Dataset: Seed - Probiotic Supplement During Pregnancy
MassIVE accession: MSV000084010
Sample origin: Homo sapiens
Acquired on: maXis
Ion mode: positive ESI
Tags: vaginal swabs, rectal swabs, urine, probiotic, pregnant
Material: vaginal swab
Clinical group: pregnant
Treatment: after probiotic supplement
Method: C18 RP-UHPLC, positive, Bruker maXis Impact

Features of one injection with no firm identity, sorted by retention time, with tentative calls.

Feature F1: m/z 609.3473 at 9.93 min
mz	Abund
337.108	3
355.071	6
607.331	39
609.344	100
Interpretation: Ion formula probably C34H50NaO8+. This scan alone may not settle the call.

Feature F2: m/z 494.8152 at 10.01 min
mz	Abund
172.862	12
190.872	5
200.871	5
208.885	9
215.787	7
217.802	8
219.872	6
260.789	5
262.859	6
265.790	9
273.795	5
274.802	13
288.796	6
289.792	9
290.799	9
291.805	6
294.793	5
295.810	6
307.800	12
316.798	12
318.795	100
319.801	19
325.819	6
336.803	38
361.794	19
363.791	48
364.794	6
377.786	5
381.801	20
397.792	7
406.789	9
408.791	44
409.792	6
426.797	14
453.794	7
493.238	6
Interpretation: Likely inorganic or metal-containing ion.

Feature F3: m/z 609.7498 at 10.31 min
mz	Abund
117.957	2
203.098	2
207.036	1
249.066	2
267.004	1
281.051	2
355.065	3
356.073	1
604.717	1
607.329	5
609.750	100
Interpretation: Likely siloxane background ion. This scan alone may not settle the call.
